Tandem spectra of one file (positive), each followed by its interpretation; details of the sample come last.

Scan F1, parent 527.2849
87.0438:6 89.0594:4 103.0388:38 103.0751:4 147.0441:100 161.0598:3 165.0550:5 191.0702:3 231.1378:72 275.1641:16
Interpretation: Candidate ion formulas, none certain: C27H43O10+ (score 0.85, explains 95%). Under C27H43O10+: fragments: 275.1641 C17H23O3+, 231.1378 C15H19O2+, 165.0550 C9H9O3+, 147.0441 C9H7O2+, 103.0388 C4H7O3+, 87.0438 C4H7O2+. tR 795 s.

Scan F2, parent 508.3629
210.1482:1[C12H20NO2+] 394.2576:2[C22H36NO5+] 451.2281:1 490.3544:1[C29H48NO5+ (loss of H2O)] 508.3626:100[C29H50NO6+ (precursor)]
Interpretation: Best ion formula, uncertain: C29H50NO6+. tR 743 s.

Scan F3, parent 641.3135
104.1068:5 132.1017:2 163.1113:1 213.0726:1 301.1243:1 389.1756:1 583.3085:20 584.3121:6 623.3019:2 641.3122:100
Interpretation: By mass alone: 132.1017 C6H14NO2+, 104.1068 C5H14NO+. Commonly read as 104.1068 (choline), though other structures fit. Candidate ion formulas, none certain: C35H46N4NaO4S+ (score 0.10, explains 100%). tR 766 s.

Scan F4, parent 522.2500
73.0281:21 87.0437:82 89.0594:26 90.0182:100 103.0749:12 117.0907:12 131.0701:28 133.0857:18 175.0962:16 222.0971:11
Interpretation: By mass alone: 133.0857 C6H13O3+, 131.0701 C6H11O3+, 89.0594 C4H9O2+, 87.0437 C4H7O2+, 73.0281 C3H5O2+. Commonly read as 133.0857 (polyethylene glycol unit), 89.0594 (polyethylene glycol unit), though other structures fit. Candidate ion formulas, none certain: C30H36NO7+ (score 0.30, explains 97%). tR 757 s.

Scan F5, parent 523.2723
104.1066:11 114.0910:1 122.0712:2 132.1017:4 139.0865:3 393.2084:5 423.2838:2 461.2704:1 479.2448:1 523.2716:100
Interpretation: By mass alone: 139.0865 C7H11N2O+, 132.1017 C6H14NO2+, 104.1066 C5H14NO+. Commonly read as 104.1066 (choline), though other structures fit. tR 434 s.

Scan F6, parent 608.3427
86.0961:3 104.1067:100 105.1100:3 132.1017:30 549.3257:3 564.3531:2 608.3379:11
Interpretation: By mass alone: 132.1017 C6H14NO2+, 104.1067 C5H14NO+. Commonly read as 104.1067 (choline), though other structures fit. Candidate ion formulas, none certain: C32H50NO10+ (score 0.72, explains 87%). tR 739 s.

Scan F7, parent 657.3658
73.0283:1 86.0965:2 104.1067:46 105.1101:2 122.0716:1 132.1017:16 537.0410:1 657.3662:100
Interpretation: Best ion formula, uncertain: C28H58NaO15+. This ion alone may not settle the call. tR 415 s.

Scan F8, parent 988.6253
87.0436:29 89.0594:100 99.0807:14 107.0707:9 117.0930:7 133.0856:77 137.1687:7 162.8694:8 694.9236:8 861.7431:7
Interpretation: By mass alone: 133.0856 C6H13O3+, 107.0707 C4H11O3+, 99.0807 C6H11O+, 89.0594 C4H9O2+, 87.0436 C4H7O2+. Commonly read as 133.0856 (polyethylene glycol unit), 89.0594 (polyethylene glycol unit), though other structures fit. tR 626 s.

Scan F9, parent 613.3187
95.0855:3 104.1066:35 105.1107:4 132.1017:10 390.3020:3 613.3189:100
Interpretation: By mass alone: 132.1017 C6H14NO2+, 104.1066 C5H14NO+, 95.0855 C7H11+. Commonly read as 104.1066 (choline), though other structures fit. tR 703 s.

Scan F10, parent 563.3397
103.0387:3[C4H7O3+] 104.1069:2 232.1409:2 371.2026:2[C17H32NaO7+] 429.2406:2 435.1975:4 490.3012:2 505.3346:19 506.3385:4 563.3400:100[C26H52NaO11+ (precursor)]
Interpretation: Ion C26H52NaO11+, likely [M+Na]+ of C26H52O11; structure open. tR 803 s.
Structure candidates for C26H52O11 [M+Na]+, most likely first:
- CC(O)COC(C)COC(C)COC(C)COC(C)COC(C)COC(C)COC(C)COCC(=O)O (in silico): 9%
- CC(CO)OCC(C)OCC(C)OCC(C)OCC(C)OCC(C)OCC(C)OCC(C)OCC(=O)O (in silico): 6%
- none of these: 85%

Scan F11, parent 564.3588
87.0438:12[C4H7O2+] 89.0593:100[C4H9O2+] 104.1066:7 107.0700:9[C4H11O3+] 122.0709:10 131.0710:5[C6H11O3+] 133.0856:61[C6H13O3+] 177.1124:5[C8H17O4+] 546.3387:3
Interpretation: Tentatively dodecaethylene glycol, OCCOCCOCCOCCOCCOCCOCCOCCOCCOCCOCCOCCO (C24H50O13, [M+NH4]+). Likely class: Organooxygen compounds. tR 404 s.
Structure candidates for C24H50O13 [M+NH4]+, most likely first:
- dodecaethylene glycol, OCCOCCOCCOCCOCCOCCOCCOCCOCCOCCOCCOCCO: 57%
- none of these: 43%

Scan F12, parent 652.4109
87.0437:15[C4H7O2+] 89.0593:100[C4H9O2+] 104.1065:8 107.0701:10[C4H11O3+] 122.0709:3 131.0701:4 132.1025:4 133.0858:52[C6H13O3+] 177.1120:4[C8H17O4+] 247.9446:2
Interpretation: Likely HO-PEG14-OH, OCCOCCOCCOCCOCCOCCOCCOCCOCCOCCOCCOCCOCCOCCO or a close isomer (C28H58O15, [M+NH4]+). Likely class: Organooxygen compounds. tR 418 s.
Structure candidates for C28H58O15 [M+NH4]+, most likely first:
- HO-PEG14-OH, OCCOCCOCCOCCOCCOCCOCCOCCOCCOCCOCCOCCOCCOCCO: 42%
- none of these: 58%

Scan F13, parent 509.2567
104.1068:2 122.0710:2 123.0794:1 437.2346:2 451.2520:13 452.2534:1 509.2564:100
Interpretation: By mass alone: 122.0710 C6H8N3+, 104.1068 C5H14NO+. tR 400 s.

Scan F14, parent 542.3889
59.0488:33[C3H7O+] 103.0748:14[C5H11O2+] 117.0910:6[C6H13O2+] 131.0700:100[C6H11O3+]
Interpretation: Ion C26H56NO10+, likely [M+NH4]+ of C26H52O10; structure open. tR 780 s.

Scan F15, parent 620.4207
87.0442:16[C4H7O2+] 89.0594:100[C4H9O2+] 99.0801:30[C6H11O+] 104.1072:19 133.0858:92[C6H13O3+] 143.1068:14[C8H15O2+] 177.1134:12 282.2970:6 361.9380:6 491.9683:6
Interpretation: Ion C28H62NO13+, likely [M+NH4]+ of C28H58O13; structure open. Likely class: Organooxygen compounds. tR 513 s.
Structure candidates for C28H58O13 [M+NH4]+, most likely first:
- CCCCOCCOCCOCCOCCOCCOCCOCCOCCOCCOCCOCCOCCO: 10%
- OCCOCCOCCOCCOCCOCCCCOCCCCOCCOCCOCCOCCOCCO: 4%
- none of these: 86%

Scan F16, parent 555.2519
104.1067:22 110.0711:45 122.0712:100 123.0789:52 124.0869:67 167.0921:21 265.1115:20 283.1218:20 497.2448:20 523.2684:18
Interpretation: By mass alone: 110.0711 C5H8N3+, 104.1067 C5H14NO+. Commonly read as 110.0711 (histidine immonium), 104.1067 (choline), though other structures fit. tR 379 s.

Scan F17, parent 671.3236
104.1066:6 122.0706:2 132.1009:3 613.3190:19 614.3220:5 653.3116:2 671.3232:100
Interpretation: Losses from the precursor: H2O to 653.3116. By mass alone: 122.0706 C6H8N3+, 104.1066 C5H14NO+. Commonly read as 104.1066 (choline), though other structures fit. Candidate ion formulas, none certain: C41H43N4O5+ (score 0.09, explains 100%). tR 726 s.

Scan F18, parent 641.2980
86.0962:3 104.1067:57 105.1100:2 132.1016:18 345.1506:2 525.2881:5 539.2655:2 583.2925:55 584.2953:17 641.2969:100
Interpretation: By mass alone: 132.1016 C6H14NO2+, 104.1067 C5H14NO+, 86.0962 C5H12N+. Commonly read as 104.1067 (choline), though other structures fit. tR 451 s.

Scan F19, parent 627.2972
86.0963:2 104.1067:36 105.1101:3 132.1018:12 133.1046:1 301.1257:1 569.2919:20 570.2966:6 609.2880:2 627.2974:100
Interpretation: By mass alone: 132.1018 C6H14NO2+, 104.1067 C5H14NO+. Commonly read as 104.1067 (choline), though other structures fit. tR 716 s.

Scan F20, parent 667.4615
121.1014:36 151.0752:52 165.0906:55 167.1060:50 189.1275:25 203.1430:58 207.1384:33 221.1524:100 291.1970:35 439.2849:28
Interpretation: By mass alone: 121.1014 C9H13+. tR 697 s.

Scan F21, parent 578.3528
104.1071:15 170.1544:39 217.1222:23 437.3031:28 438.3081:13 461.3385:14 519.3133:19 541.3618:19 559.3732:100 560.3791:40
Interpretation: By mass alone: 170.1544 C10H20NO+, 104.1071 C5H14NO+. Commonly read as 104.1071 (choline), though other structures fit. tR 744 s.

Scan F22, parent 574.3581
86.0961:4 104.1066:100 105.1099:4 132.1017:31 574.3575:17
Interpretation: Candidate ion formulas, none certain: C29H52NO10+ (score 0.89, explains 87%). The first would be C29H51NO10 as [M+H]+. Under C29H52NO10+: fragments: 132.1017 C6H14NO2+, 104.1066 C5H14NO+, 86.0961 C5H12N+. tR 775 s.

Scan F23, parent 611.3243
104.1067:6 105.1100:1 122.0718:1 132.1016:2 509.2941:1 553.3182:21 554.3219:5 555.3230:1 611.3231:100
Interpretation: By mass alone: 132.1016 C6H14NO2+, 104.1067 C5H14NO+. Commonly read as 104.1067 (choline), though other structures fit. tR 520 s.

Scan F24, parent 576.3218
87.0438:12[C4H7O2+] 89.0594:11[C4H9O2+] 103.0387:100[C4H7O3+] 103.0749:6[C5H11O2+] 104.1066:6 122.0710:8 131.0700:7[C6H11O3+] 133.0859:11[C6H13O3+] 147.0651:7[C6H11O4+] 163.0962:4[C7H15O4+]
Interpretation: Ion C24H50NO14+, likely [M+NH4]+ of C24H46O14; structure open. Likely class: Carboxylic acids and derivatives. tR 409 s.
Structure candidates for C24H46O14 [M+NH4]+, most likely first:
- COC(=O)CCOCCOCCOCCOCCOCCOCCOCCOCCOCCOCC(=O)O: 27%
- O=CCOCCOCCOCCOCCOCCOCCOCCOCCOCCOCCOCC(=O)O: 14%
- CC(=O)OCCOCCOCCOCCOCCOCCOCCOCCOCCOCCOCC(=O)O: 14%
- COC(=O)COCCOCCOCCOCCOCCOCCOCCOCCOCCOCC(=O)OC: 4%
- none of these: 41%

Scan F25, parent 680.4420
87.0438:16[C4H7O2+] 89.0595:100[C4H9O2+] 99.0439:11[C5H7O2+] 103.0388:20[C4H7O3+] 104.1068:14 107.0696:9[C4H11O3+] 122.0708:8 132.1014:7 133.0858:44[C6H13O3+] 177.1114:6[C8H17O4+]
Interpretation: Tentatively OCCOCCOCCOCCOCCOCCOCCCCOCCOCCOCCOCCOCCOCCOCCO or a related isomer (C30H62O15, [M+NH4]+). Likely class: Organooxygen compounds. tR 449 s.
Structure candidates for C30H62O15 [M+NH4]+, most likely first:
- CCOCCOCCOCCOCCOCCOCCOCCOCCOCCOCCOCCOCCOCCOCCO: 30%
- OCCOCCOCCOCCOCCOCCOCCCCOCCOCCOCCOCCOCCOCCOCCO: 17%
- none of these: 53%

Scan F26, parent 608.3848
73.0650:3 87.0438:15[C4H7O2+] 89.0594:100[C4H9O2+] 104.1068:12 107.0702:8[C4H11O3+] 122.0711:8 131.0706:3 132.1020:3 133.0858:56[C6H13O3+] 177.1119:6[C8H17O4+]
Interpretation: Tentatively HO-PEG13-OH, OCCOCCOCCOCCOCCOCCOCCOCCOCCOCCOCCOCCOCCO (C26H54O14, [M+NH4]+). Likely class: Organooxygen compounds. tR 422 s.
Structure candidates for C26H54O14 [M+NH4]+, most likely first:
- HO-PEG13-OH, OCCOCCOCCOCCOCCOCCOCCOCCOCCOCCOCCOCCOCCO: 57%
- none of these: 43%

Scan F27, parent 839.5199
87.0437:24[C4H7O2+] 89.0593:100[C4H9O2+] 99.0799:12[C6H11O+] 107.0705:6[C4H11O3+] 125.0966:3 131.0708:6[C6H11O3+] 133.0857:72[C6H13O3+] 177.1125:8[C8H17O4+] 339.2600:3 586.4301:4
Interpretation: Best ion formula, uncertain: C38H79O19+. tR 605 s.
Structure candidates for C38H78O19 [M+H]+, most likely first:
- OCCOCCOCCOCCOCCOCCOCCOCCOCCCCOCCOCCOCCOCCOCCOCCOCCOCCOCCO: 5%
- CCC(CO)(COCCOCCOCCOCCOCCOCCOCCOCCO)COCCOCCOCCOCCOCCOCCOCCOCCO (in silico): 5%
- none of these: 90%

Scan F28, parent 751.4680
73.0283:3 81.0695:5[C6H9+] 87.0437:23[C4H7O2+] 89.0594:100[C4H9O2+] 99.0801:17[C6H11O+] 107.0700:11[C4H11O3+] 131.0699:6[C6H11O3+] 133.0856:50[C6H13O3+] 143.1066:6[C8H15O2+] 177.1125:4[C8H17O4+]
Interpretation: Best ion formula, uncertain: C34H71O17+. This ion alone may not settle the call. tR 570 s.

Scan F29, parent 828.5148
87.0436:24[C4H7O2+] 89.0592:100[C4H9O2+] 104.1065:6 107.0695:7[C4H11O3+] 131.0696:5[C6H11O3+] 133.0855:54[C6H13O3+] 177.1121:5[C8H17O4+]
Interpretation: Tentatively OCCOCCOCCOCCOCCOCCOCCOCCOCCOCCOCCOCCOCCOCCOCCOCCOCCOCCO (C36H74O19, [M+NH4]+). Likely class: Organooxygen compounds. tR 509 s.
Structure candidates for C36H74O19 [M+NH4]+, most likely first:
- OCCOCCOCCOCCOCCOCCOCCOCCOCCOCCOCCOCCOCCOCCOCCOCCOCCOCCO: 70%
- none of these: 30%

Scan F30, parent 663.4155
87.0438:21[C4H7O2+] 89.0594:100[C4H9O2+] 99.0801:22[C6H11O+] 107.0703:11[C4H11O3+] 123.0909:3 133.0857:55[C6H13O3+] 177.1129:8 260.1716:3 369.8045:3 462.8636:3
Interpretation: Ion C30H63O15+, likely [M+H]+ of C30H62O15; structure open. Likely class: Organooxygen compounds. tR 536 s.

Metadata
Organism or sample type: Ostreopsis
Acquired on: LTQ Orbitrap Elite
This injection: extract: PPL solid phase extraction at pH 8; method: high m/z range; material: culture supernatant
Title: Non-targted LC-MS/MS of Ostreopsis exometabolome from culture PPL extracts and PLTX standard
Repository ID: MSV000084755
